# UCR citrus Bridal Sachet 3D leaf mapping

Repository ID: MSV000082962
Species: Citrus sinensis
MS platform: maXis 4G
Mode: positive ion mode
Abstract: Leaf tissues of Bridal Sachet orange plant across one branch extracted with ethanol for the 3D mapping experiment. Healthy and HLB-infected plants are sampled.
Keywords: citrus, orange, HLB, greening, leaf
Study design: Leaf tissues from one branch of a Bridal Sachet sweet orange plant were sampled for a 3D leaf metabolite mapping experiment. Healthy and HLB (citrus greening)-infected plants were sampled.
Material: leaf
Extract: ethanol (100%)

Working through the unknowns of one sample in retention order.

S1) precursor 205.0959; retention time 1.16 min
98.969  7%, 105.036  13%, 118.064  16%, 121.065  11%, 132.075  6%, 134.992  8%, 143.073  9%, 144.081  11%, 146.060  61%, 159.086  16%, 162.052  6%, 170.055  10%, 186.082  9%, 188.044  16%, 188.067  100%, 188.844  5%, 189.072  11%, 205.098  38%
Composition C11H13N2O2+; not identified further. This scan alone may not settle the call.

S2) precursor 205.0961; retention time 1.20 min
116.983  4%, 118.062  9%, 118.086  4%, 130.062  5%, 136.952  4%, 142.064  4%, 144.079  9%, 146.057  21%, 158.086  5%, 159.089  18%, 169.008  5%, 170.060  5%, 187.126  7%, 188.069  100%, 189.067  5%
Likely Tryptophan, NC(Cc1c[nH]c2ccccc12)C(=O)O (C11H12N2O2, [M+H]+). Likely class: Indoles and derivatives. This scan alone may not settle the call. Estimated probability 0.87.
Annotated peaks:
  142.064 = C10H8N+ (CH5NO2 lost)
  144.079 = C10H10N+ (CH3NO2 lost)
  170.060 = C11H8NO+ (H2O + NH3 lost)
  188.069 = C11H10NO2+ (NH3 lost)
  189.067 = C10H9N2O2+ (CH4 lost)
Ranked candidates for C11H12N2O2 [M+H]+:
  Tryptophan, NC(Cc1c[nH]c2ccccc12)C(=O)O, p=0.87
  none of these, p=0.13

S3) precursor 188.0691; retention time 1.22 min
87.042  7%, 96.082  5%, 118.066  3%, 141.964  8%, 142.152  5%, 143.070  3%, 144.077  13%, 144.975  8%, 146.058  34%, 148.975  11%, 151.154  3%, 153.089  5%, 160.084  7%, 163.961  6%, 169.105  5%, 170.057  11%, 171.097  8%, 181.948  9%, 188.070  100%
Composition C11H10NO2+; not identified further. This scan alone may not settle the call.

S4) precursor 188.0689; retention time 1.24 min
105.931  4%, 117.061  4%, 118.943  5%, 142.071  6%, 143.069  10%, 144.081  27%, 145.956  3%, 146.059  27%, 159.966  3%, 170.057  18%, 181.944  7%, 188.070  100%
Composition C11H10NO2+; not identified further. This scan alone may not settle the call.

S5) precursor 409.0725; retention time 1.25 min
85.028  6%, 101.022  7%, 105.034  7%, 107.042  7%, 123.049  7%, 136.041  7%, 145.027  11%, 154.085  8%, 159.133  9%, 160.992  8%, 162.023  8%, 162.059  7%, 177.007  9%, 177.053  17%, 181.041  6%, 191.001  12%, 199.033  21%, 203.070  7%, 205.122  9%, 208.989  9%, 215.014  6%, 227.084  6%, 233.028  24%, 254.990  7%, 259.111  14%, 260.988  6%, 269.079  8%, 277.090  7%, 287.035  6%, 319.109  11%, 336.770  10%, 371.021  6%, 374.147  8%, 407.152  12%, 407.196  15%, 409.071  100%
Composition C16H18NaO11+; not identified further. This scan alone may not settle the call.

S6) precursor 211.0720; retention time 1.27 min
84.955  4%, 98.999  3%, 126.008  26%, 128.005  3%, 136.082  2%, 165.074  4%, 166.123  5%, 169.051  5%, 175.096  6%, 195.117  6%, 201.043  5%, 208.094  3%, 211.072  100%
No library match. Formula candidates: C7H16O5P+ (score 0.08, explains 33%).

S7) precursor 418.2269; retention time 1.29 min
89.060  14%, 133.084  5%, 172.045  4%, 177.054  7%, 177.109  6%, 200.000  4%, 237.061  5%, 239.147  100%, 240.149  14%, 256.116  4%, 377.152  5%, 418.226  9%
Ion C16H36NO11+, likely [M+NH4]+ of C16H32O11; structure open. Likely class: Organooxygen compounds. This scan alone may not settle the call. Estimated probability 0.92.
Annotated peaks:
  89.060 = C4H9O2+
  133.084 = C6H13O3+
  172.045 = C3H10NO7+
  177.054 = C10H9O3+
  239.147 = C10H23O6+
  418.226 = C16H36NO11+ precursor
Ranked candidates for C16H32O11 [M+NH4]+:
  OCCOCCOCCOCCOCCOC1OC(CO)C(O)C(O)C1O (in silico), p=0.18
  none of these, p=0.82

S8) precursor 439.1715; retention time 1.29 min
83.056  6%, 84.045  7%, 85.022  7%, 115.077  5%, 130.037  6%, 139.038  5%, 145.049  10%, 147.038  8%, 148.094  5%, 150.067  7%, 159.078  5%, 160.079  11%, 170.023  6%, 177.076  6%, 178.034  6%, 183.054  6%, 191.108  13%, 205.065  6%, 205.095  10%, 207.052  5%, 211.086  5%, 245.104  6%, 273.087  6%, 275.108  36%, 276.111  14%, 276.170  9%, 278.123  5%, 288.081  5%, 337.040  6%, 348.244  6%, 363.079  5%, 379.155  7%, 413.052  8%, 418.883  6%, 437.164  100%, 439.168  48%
Composition C20H27N2O9+; not identified further. This scan alone may not settle the call.

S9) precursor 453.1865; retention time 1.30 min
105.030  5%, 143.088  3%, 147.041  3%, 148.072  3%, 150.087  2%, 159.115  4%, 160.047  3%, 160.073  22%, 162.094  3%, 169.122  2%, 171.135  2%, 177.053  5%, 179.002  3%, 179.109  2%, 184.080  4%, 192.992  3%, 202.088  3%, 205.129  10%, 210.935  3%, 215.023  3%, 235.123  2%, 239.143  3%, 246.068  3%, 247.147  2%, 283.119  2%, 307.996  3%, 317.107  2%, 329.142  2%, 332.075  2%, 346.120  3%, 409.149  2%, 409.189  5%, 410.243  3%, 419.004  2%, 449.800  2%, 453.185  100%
Ion C21H29N2O9+, likely [M+H]+ of C21H28N2O9; structure open. This scan alone may not settle the call. Estimated probability 0.90.
Annotated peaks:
  105.030 = C2H5N2O3+
  169.122 = C10H17O2+
  177.053 = C10H9O3+
  184.080 = C5H14NO6+
  235.123 = C16H15N2+
  239.143 = C17H19O+
  247.147 = C19H19+
  409.149 = C20H25O9+ (CH4N2 lost)
  453.185 = C21H29N2O9+ precursor
Ranked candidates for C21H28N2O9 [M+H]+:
  CN(C)CCc1c[nH]c2ccc(OC3OC(COC(=O)CC(=O)O)C(O)C(O)C3O)cc12 (in silico), p=0.10
  CN(C)CCc1c[nH]c2cccc(OC3OC(COC(=O)CC(=O)O)C(O)C(O)C3O)c12 (in silico), p=0.05
  none of these, p=0.85

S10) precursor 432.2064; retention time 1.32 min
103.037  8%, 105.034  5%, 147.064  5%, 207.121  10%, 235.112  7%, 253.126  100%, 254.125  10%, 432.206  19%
Ion C16H34NO12+, likely [M+NH4]+ of C16H30O12; structure open. Estimated probability 0.84.
Annotated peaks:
  103.037 = C4H7O3+
  105.034 = C7H5O+
  147.064 = C6H11O4+
  207.121 = C9H19O5+
  253.126 = C10H21O7+
  432.206 = C16H34NO12+ precursor

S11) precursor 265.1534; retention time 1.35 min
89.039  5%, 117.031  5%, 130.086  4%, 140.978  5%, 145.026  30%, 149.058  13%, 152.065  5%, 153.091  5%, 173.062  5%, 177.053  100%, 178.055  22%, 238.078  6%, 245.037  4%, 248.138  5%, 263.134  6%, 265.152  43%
[M+H]+ of C14H20N2O3; a weak lead is Feruloylputrescine, COc1cc(C=CC(=O)NCCCCN)ccc1O or something close to it. This scan alone may not settle the call. Estimated probability 0.54.
Annotated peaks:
  89.039 = C7H5+
  130.086 = C6H12NO2+
  145.026 = C9H5O2+
  153.091 = C9H13O2+
  177.053 = C10H9O3+ (C4H12N2 lost)
  265.152 = C14H21N2O3+ precursor
Ranked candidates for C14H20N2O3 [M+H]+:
  Feruloylputrescine, COc1cc(C=CC(=O)NCCCCN)ccc1O, p=0.34
  COc1ccc(C=CC(=O)NCCCCN)cc1O, p=0.05
  none of these, p=0.61

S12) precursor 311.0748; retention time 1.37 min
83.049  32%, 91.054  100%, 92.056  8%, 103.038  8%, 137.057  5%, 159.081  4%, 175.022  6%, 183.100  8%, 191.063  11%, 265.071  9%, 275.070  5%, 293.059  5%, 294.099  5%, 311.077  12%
Best ion formula, uncertain: C14H15O8+. This scan alone may not settle the call. Estimated probability 0.81.
Annotated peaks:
  83.049 = C5H7O+
  91.054 = C7H7+
  103.038 = C4H7O3+
  159.081 = C11H11O+
  175.022 = C6H7O6+
  265.071 = C13H13O6+ (CH2O2 lost)
  311.077 = C14H15O8+ precursor

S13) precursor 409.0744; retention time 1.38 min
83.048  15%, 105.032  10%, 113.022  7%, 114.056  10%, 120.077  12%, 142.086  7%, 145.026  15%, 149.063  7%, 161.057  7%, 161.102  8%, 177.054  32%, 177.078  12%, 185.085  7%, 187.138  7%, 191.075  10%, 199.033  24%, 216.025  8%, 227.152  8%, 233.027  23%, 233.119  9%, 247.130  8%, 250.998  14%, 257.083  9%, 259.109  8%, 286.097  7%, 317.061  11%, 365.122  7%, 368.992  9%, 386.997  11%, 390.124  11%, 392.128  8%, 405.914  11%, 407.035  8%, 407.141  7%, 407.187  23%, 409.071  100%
Best ion formula, uncertain: C16H18NaO11+. This scan alone may not settle the call.

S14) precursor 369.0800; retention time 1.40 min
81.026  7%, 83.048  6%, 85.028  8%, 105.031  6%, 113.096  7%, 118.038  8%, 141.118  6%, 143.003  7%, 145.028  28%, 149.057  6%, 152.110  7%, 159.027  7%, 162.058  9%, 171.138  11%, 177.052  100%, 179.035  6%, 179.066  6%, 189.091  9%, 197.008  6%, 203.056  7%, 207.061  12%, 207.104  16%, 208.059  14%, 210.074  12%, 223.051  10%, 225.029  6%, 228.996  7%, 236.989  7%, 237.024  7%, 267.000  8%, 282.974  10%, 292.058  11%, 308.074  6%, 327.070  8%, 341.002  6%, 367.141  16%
Best ion formula, uncertain: C16H17O10+. This scan alone may not settle the call. Much of the strong signal is not assigned to this ion.

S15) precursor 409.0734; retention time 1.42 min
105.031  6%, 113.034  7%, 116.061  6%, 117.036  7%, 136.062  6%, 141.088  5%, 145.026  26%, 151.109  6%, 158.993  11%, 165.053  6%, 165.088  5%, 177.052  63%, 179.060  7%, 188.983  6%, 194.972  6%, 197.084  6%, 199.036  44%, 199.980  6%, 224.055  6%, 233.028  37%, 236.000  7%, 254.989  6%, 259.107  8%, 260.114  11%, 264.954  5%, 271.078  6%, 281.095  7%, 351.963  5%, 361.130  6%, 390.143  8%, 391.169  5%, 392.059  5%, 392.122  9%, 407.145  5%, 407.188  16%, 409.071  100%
Best ion formula, uncertain: C16H18NaO11+. Estimated probability 0.60.
Annotated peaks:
  105.031 = C5H6NaO+
  145.026 = C7H6NaO2+
  158.993 = C5H3O6+
  165.088 = C8H14NaO2+
  194.972 = C2H4NaO9+
  409.071 = C16H18NaO11+ precursor
Ranked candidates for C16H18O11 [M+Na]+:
  O-Feruloylgalactaric acid, COc1cc(C=CC(=O)OC(C(=O)O)C(O)C(O)C(O)C(=O)O)ccc1O, p=0.21
  none of these, p=0.79

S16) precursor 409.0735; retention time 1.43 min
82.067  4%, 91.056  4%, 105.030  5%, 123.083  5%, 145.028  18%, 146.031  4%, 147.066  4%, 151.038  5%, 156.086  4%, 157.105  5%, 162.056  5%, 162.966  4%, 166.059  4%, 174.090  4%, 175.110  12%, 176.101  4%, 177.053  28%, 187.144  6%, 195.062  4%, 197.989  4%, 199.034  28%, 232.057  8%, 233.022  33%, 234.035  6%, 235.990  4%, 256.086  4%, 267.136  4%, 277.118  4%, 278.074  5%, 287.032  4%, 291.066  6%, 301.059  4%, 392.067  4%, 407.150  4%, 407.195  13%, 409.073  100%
[M+Na]+ of C16H18O11; a weak lead is O-Feruloylgalactaric acid, COc1cc(C=CC(=O)OC(C(=O)O)C(O)C(O)C(O)C(=O)O)ccc1O or something close to it. Estimated probability 0.58.
Annotated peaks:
  105.030 = C5H6NaO+
  145.028 = C9H5O2+
  151.038 = C8H7O3+
  177.053 = C10H9O3+
  195.062 = C8H12NaO4+
  199.034 = C10H8NaO3+
  409.073 = C16H18NaO11+ precursor
Ranked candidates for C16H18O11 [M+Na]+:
  O-Feruloylgalactaric acid, COc1cc(C=CC(=O)OC(C(=O)O)C(O)C(O)C(O)C(=O)O)ccc1O, p=0.21
  none of these, p=0.79
